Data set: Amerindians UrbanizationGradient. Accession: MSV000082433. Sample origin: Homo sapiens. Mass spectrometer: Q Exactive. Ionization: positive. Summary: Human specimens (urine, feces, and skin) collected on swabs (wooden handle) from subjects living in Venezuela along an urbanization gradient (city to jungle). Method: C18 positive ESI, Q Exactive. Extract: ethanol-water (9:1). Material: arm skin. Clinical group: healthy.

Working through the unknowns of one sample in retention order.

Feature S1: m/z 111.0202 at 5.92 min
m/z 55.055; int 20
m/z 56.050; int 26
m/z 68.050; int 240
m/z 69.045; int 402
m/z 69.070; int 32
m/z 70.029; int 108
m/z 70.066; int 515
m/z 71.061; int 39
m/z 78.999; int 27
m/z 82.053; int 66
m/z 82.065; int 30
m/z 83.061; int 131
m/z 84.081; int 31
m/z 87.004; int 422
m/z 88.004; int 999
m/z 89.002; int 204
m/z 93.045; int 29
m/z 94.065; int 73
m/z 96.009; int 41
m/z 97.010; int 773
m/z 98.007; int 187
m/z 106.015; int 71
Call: No annotation.

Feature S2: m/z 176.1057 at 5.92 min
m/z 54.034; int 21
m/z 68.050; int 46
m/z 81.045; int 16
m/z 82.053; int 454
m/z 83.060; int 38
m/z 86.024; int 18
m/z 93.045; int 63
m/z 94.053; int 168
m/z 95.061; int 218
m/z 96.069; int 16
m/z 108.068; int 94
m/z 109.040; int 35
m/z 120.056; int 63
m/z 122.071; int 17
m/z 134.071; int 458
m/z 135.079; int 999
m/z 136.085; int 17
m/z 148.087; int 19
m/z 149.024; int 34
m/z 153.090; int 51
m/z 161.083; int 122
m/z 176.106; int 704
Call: By mass alone: 134.071 C7H8N3+, 120.056 C6H6N3+.

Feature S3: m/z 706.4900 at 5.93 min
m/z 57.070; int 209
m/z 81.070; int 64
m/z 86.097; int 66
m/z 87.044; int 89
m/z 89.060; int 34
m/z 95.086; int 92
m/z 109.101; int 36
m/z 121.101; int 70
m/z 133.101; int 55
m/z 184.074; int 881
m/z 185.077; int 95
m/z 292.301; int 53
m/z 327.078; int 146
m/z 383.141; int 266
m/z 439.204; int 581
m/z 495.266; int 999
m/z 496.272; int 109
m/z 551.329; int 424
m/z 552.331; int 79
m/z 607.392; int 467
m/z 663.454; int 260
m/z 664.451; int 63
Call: By mass alone: 95.086 C7H11+, 87.044 C4H7O2+, 86.097 C5H12N+, 81.070 C6H9+, 57.070 C4H9+.

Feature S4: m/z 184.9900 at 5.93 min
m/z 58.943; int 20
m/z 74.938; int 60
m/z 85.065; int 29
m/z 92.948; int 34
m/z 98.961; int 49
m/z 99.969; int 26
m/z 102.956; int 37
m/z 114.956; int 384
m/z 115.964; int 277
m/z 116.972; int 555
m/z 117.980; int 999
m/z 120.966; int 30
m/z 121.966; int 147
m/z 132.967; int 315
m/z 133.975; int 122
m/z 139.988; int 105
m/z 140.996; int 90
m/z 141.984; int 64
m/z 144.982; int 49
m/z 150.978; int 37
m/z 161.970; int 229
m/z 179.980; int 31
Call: Likely inorganic or metal-containing ion. (p = 0.80)

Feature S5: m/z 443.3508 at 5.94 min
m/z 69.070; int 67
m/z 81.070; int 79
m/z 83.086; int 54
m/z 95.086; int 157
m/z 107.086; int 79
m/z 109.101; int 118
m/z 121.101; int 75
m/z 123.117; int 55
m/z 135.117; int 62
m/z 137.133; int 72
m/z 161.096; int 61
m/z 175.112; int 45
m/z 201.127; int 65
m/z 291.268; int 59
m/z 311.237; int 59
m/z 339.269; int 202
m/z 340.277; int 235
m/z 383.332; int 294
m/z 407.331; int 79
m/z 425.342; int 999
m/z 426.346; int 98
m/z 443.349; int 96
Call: Tentative composition C29H47O3+. This scan alone may not settle the call. (p = 0.52).
Peak assignments: 69.070 C5H9+; 81.070 C6H9+; 83.086 C6H11+; 95.086 C7H11+; 107.086 C8H11+; 109.101 C8H13+; 123.117 C9H15+; 135.117 C10H15+; 137.133 C10H17+; 161.096 C11H13O+; 175.112 C12H15O+; 201.127 C14H17O+; 291.268 C20H35O+; 311.237 C22H31O+; 339.269 C24H35O+; 340.277 C24H36O+•; 383.332 C27H43O+; 407.331 C29H43O+; 425.342 C29H45O2+; 443.349 C29H47O3+ precursor

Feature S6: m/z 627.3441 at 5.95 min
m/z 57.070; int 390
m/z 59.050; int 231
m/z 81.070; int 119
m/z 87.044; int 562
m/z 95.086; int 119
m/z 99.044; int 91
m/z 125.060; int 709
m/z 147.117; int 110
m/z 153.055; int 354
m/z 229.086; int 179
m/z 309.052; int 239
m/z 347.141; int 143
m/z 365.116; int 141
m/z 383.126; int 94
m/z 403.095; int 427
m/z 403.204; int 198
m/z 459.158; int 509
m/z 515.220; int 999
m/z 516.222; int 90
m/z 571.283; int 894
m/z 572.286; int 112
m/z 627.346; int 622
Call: Likely formula C36H51O7P ([M+H]+, ion C36H52O7P+). (p = 0.77).
Peak assignments: 57.070 C4H9+; 59.050 C3H7O+; 81.070 C6H9+; 87.044 C4H7O2+; 95.086 C7H11+; 99.044 C5H7O2+; 125.060 C7H9O2+; 147.117 C11H15+; 153.055 C8H9O3+; 229.086 C14H13O3+; 309.052 C14H14O6P+; 347.141 C19H24O4P+; 365.116 C18H22O6P+; 383.126 C18H24O7P+; 403.095 C20H20O7P+; 403.204 C23H32O4P+; 459.158 C24H28O7P+; 515.220 C28H36O7P+; 571.283 C32H44O7P+; 627.346 C36H52O7P+ precursor

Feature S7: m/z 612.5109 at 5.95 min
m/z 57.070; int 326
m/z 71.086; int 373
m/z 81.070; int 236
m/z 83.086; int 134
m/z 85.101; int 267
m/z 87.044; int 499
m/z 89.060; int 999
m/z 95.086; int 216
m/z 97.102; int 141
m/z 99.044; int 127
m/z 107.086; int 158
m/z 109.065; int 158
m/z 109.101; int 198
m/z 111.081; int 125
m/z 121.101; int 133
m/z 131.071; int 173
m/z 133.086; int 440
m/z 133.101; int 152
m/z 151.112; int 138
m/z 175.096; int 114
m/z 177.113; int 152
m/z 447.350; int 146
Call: Tentative composition C36H68NO6+. What was isolated is the M+2 isotope of that ion. (p = 0.53)

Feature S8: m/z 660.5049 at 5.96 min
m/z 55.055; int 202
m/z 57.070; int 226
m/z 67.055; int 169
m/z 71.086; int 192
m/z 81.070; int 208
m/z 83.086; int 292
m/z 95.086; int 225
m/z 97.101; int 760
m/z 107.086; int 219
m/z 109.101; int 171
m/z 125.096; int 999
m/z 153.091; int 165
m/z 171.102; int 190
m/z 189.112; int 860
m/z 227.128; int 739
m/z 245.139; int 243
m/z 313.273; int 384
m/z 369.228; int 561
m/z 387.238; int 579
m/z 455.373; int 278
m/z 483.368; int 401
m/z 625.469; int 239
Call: Tentative composition C36H70NO9+.
Peak assignments: 55.055 C4H7+; 57.070 C4H9+; 67.055 C5H7+; 71.086 C5H11+; 81.070 C6H9+; 83.086 C6H11+; 95.086 C7H11+; 97.101 C7H13+; 107.086 C8H11+; 109.101 C8H13+; 153.091 C9H13O2+; 171.102 C9H15O3+; 189.112 C9H17O4+; 227.128 C12H19O4+; 245.139 C12H21O5+; 313.273 C19H37O3+; 387.238 C20H35O7+; 455.373 C27H51O5+; 483.368 C28H51O6+; 625.469 C36H65O8+

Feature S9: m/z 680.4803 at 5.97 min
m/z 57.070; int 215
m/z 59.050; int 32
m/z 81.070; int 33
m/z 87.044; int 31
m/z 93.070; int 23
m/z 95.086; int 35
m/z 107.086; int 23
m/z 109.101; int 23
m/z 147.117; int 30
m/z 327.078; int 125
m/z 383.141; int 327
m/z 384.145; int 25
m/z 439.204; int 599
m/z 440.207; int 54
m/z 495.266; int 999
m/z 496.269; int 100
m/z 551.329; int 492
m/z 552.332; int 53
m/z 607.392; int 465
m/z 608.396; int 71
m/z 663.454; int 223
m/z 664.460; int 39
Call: [M+NH4]+ of C42H63O4P, probably Tris(2,4-di-tert-butylphenyl)phosphate, CC(C)(C)c1ccc(OP(=O)(Oc2ccc(C(C)(C)C)cc2C(C)(C)C)Oc2ccc(C(C)(C)C)cc2C(C)(C)C)c(C(C)(C)C)c1. (p = 0.85).
Possible structures for C42H63O4P [M+NH4]+ (probability): Tris(2,4-di-tert-butylphenyl)phosphate, CC(C)(C)c1ccc(OP(=O)(Oc2ccc(C(C)(C)C)cc2C(C)(C)C)Oc2ccc(C(C)(C)C)cc2C(C)(C)C)c(C(C)(C)C)c1, p=85%; something else, p=15%
Peak assignments: 57.070 C4H9+ (*C(C)(C)C); 327.078 C18H16O4P+; 383.141 C22H24O4P+; 439.204 C26H32O4P+; 495.266 C30H40O4P+; 551.329 C34H48O4P+; 607.392 C38H56O4P+; 663.454 C42H64O4P+

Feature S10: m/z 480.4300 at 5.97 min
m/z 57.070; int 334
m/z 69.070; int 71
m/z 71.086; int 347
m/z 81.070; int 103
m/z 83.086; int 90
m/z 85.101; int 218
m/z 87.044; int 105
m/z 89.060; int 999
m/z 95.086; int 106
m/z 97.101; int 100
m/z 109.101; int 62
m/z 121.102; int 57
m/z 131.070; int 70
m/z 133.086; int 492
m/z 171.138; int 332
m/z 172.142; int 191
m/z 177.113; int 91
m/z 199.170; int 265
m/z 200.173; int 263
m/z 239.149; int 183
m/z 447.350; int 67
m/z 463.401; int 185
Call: By mass alone: 171.138 C10H19O2+, 131.070 C6H11O3+, 109.101 C8H13+, 97.101 C7H13+, 95.086 C7H11+, 89.060 C4H9O2+, 87.044 C4H7O2+, 85.101 C6H13+, 83.086 C6H11+, 81.070 C6H9+, 71.086 C5H11+, 69.070 C5H9+, 57.070 C4H9+. Often a marker: 89.060 (polyethylene glycol unit); isomers are possible.

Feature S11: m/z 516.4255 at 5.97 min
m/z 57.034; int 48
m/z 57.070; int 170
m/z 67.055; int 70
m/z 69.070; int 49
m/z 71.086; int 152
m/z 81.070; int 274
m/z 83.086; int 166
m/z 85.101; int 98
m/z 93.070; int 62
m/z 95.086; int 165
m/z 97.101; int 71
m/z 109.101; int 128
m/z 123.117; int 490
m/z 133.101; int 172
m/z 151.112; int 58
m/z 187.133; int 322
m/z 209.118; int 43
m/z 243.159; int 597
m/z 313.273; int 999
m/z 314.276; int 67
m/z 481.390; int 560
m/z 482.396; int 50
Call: Tentative composition C29H58NO6+.
Peak assignments: 57.034 C3H5O+; 57.070 C4H9+; 67.055 C5H7+; 69.070 C5H9+; 71.086 C5H11+; 81.070 C6H9+; 83.086 C6H11+; 85.101 C6H13+; 93.070 C7H9+; 95.086 C7H11+; 97.101 C7H13+; 109.101 C8H13+; 123.117 C9H15+; 151.112 C10H15O+; 187.133 C10H19O3+; 209.118 C12H17O3+; 243.159 C13H23O4+; 313.273 C19H37O3+; 481.390 C29H53O5+

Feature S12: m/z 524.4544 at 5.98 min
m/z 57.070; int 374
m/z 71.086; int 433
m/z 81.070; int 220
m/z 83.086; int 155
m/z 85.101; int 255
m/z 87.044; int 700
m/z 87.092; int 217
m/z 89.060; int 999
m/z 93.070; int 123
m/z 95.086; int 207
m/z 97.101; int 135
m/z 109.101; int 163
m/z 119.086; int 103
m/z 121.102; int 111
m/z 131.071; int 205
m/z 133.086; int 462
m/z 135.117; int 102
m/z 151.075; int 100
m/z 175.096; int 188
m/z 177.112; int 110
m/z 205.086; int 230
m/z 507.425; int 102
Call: Tentative composition C28H62NO7+. (p = 0.54).
Possible structures for C28H58O7 [M+NH4]+ (probability): CCCCCCCCCCCCCCCCOCCOCCOCCOCCOCCOCCO, p=44%; something else, p=56%
Peak assignments: 57.070 C4H9+; 71.086 C5H11+; 81.070 C6H9+; 83.086 C6H11+; 85.101 C6H13+; 87.044 C4H7O2+; 93.070 C7H9+; 95.086 C7H11+; 97.101 C7H13+; 109.101 C8H13+; 119.086 C9H11+; 131.071 C6H11O3+; 135.117 C10H15+; 151.075 C9H11O2+; 175.096 C8H15O4+; 507.425 C28H59O7+

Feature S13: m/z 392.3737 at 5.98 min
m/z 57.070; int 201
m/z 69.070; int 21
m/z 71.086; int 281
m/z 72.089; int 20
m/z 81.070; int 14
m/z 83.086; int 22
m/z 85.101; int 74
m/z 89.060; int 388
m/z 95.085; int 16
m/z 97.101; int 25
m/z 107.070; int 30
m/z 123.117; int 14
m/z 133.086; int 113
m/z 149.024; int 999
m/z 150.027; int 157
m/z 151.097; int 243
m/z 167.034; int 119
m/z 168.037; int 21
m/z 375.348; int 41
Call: The ion is C22H50NO4+.

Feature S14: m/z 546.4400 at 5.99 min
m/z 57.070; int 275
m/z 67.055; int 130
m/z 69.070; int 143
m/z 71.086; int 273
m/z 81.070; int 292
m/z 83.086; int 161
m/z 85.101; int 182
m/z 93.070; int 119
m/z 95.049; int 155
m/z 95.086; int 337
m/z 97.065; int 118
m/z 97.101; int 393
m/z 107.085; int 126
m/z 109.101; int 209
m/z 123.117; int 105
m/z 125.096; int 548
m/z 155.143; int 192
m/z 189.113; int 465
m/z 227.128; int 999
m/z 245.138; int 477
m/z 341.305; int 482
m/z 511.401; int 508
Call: Likely formula C30H56O7 ([M+NH4]+, ion C30H60NO7+). (p = 0.97).
Peak assignments: 57.070 C4H9+; 67.055 C5H7+; 69.070 C5H9+; 71.086 C5H11+; 81.070 C6H9+; 83.086 C6H11+; 85.101 C6H13+; 93.070 C7H9+; 95.049 C6H7O+; 95.086 C7H11+; 97.065 C6H9O+; 97.101 C7H13+; 107.085 C8H11+; 109.101 C8H13+; 123.117 C9H15+; 155.143 C10H19O+; 189.113 C9H17O4+; 227.128 C12H19O4+; 245.138 C12H21O5+; 341.305 C21H41O3+; 511.401 C30H55O6+

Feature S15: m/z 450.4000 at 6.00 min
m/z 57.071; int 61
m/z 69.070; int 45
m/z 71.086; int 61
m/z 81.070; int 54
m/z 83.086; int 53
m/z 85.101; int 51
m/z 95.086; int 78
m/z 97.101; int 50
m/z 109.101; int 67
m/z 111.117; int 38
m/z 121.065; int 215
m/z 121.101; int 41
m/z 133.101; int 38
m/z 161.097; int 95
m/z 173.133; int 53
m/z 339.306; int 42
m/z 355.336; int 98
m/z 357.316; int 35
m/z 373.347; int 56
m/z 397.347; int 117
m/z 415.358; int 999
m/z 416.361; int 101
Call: By mass alone: 173.133 C13H17+, 121.065 C8H9O+, 109.101 C8H13+, 97.101 C7H13+, 95.086 C7H11+, 85.101 C6H13+, 83.086 C6H11+, 81.070 C6H9+, 71.086 C5H11+, 57.071 C4H9+.

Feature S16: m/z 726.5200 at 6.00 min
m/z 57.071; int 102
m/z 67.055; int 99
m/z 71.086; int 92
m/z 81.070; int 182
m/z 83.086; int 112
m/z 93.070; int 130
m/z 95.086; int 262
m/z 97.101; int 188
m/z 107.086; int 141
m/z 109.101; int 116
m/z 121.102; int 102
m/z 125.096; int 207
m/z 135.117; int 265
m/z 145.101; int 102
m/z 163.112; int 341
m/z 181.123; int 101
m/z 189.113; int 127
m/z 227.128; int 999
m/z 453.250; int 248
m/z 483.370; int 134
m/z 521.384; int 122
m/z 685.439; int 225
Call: Likely formula C40H68O10 ([M+NH4]+, ion C40H72NO10+). (p = 0.80).
Peak assignments: 57.071 C4H9+; 67.055 C5H7+; 71.086 C5H11+; 81.070 C6H9+; 83.086 C6H11+; 93.070 C7H9+; 95.086 C7H11+; 97.101 C7H13+; 107.086 C8H11+; 109.101 C8H13+; 135.117 C10H15+; 145.101 C11H13+; 163.112 C11H15O+; 181.123 C11H17O2+; 189.113 C9H17O4+; 227.128 C12H19O4+; 453.250 C24H37O8+; 483.370 C28H51O6+; 521.384 C31H53O6+

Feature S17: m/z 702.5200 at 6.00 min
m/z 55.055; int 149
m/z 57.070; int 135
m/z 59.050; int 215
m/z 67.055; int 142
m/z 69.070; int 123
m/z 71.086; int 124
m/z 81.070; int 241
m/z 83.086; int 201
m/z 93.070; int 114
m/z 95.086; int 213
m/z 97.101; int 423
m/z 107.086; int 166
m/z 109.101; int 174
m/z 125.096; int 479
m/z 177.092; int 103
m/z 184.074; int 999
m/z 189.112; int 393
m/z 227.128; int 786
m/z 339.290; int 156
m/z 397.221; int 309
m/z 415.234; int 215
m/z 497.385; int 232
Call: By mass alone: 109.101 C8H13+, 107.086 C8H11+, 97.101 C7H13+, 95.086 C7H11+, 93.070 C7H9+, 83.086 C6H11+, 81.070 C6H9+, 71.086 C5H11+, 69.070 C5H9+, 67.055 C5H7+, 59.050 C3H7O+, 57.070 C4H9+, 55.055 C4H7+.

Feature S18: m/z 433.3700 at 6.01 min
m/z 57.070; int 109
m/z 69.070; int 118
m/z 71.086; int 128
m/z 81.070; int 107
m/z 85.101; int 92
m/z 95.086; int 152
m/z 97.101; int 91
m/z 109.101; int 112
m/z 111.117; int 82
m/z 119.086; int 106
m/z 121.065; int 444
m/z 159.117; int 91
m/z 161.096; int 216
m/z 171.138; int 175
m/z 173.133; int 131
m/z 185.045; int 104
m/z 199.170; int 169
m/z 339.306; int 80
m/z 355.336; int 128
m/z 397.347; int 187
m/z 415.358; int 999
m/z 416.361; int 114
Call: Tentative composition C28H49O3+. Another ion of the same compound would help confirm this. (p = 0.57).
Peak assignments: 57.070 C4H9+; 69.070 C5H9+; 71.086 C5H11+; 81.070 C6H9+; 85.101 C6H13+; 95.086 C7H11+; 97.101 C7H13+; 109.101 C8H13+; 111.117 C8H15+; 119.086 C9H11+; 121.065 C8H9O+; 159.117 C12H15+; 161.096 C11H13O+; 171.138 C10H19O2+; 173.133 C13H17+; 199.170 C12H23O2+; 339.306 C25H39+; 355.336 C26H43+; 397.347 C28H45O+; 415.358 C28H47O2+

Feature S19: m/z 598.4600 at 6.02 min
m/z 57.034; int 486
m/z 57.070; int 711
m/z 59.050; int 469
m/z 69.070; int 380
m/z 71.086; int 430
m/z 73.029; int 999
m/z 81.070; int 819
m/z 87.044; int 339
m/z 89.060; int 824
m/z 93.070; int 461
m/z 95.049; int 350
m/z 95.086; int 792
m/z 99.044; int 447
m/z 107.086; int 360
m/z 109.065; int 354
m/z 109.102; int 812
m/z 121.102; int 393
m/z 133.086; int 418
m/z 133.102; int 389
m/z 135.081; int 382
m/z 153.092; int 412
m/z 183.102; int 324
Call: By mass alone: 153.092 C9H13O2+, 109.102 C8H13+, 109.065 C7H9O+, 107.086 C8H11+, 99.044 C5H7O2+, 95.086 C7H11+, 95.049 C6H7O+, 93.070 C7H9+, 89.060 C4H9O2+, 87.044 C4H7O2+, 81.070 C6H9+, 73.029 C3H5O2+, 71.086 C5H11+, 69.070 C5H9+, 59.050 C3H7O+, 57.070 C4H9+, 57.034 C3H5O+. Often a marker: 89.060 (polyethylene glycol unit); isomers are possible.

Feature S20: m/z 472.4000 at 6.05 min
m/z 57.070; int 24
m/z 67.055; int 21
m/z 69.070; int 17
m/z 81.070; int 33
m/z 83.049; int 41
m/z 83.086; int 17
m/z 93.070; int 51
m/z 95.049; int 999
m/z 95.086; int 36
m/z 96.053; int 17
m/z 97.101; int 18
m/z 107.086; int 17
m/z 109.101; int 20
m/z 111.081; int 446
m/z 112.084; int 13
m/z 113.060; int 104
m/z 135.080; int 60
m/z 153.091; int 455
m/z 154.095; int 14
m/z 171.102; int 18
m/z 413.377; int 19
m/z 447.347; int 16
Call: Tentative composition C27H54NO5+. This scan alone may not settle the call. (p = 0.75).
Peak assignments: 83.049 C5H7O+; 93.070 C7H9+; 95.049 C6H7O+; 111.081 C7H11O+; 113.060 C6H9O2+; 153.091 C9H13O2+

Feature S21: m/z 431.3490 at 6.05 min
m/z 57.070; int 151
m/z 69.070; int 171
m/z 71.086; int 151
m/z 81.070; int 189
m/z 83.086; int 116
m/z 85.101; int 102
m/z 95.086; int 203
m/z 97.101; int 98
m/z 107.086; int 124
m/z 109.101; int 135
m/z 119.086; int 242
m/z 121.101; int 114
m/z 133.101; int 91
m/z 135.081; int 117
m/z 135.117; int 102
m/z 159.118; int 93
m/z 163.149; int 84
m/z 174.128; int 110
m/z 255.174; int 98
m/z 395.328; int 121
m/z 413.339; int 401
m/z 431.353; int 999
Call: Likely formula C28H46O3 ([M+H]+, ion C28H47O3+). (p = 0.76).
Peak assignments: 57.070 C4H9+; 69.070 C5H9+; 71.086 C5H11+; 81.070 C6H9+; 83.086 C6H11+; 85.101 C6H13+; 95.086 C7H11+; 97.101 C7H13+; 107.086 C8H11+; 109.101 C8H13+; 119.086 C9H11+; 135.117 C10H15+; 159.118 C12H15+; 163.149 C12H19+; 431.353 C28H47O3+ precursor

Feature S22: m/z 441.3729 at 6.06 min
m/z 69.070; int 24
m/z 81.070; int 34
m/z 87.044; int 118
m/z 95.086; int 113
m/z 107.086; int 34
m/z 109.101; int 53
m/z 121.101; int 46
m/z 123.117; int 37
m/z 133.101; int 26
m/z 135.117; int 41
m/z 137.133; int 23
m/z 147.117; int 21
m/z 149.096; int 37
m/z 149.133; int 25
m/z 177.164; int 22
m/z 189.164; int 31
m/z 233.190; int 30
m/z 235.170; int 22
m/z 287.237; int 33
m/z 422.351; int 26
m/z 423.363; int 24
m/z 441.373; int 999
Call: Likely 11-oxo-alpha-amyrin, CC1CCC2(C)CCC3(C)C(=CC(=O)C4C5(C)CCC(O)C(C)(C)C5CCC43C)C2C1C or a close isomer (C30H48O2, [M+H]+). (p = 0.81).
Possible structures for C30H48O2 [M+H]+ (probability): 11-oxo-beta-amyrin, CC1(C)CCC2(C)CCC3(C)C(=CC(=O)C4C5(C)CCC(O)C(C)(C)C5CCC43C)C2C1, p=28%; 11-oxo-alpha-amyrin, CC1CCC2(C)CCC3(C)C(=CC(=O)C4C5(C)CCC(O)C(C)(C)C5CCC43C)C2C1C, p=17%; something else, p=55%
Peak assignments: 69.070 C5H9+; 81.070 C6H9+; 87.044 C4H7O2+; 95.086 C7H11+; 107.086 C8H11+; 109.101 C8H13+; 123.117 C9H15+; 135.117 C10H15+; 137.133 C10H17+; 147.117 C11H15+; 149.096 C10H13O+; 149.133 C11H17+; 177.164 C13H21+; 189.164 C14H21+; 233.190 C16H25O+; 235.170 C15H23O2+; 287.237 C20H31O+; 423.363 C30H47O+; 441.373 C30H49O2+ precursor
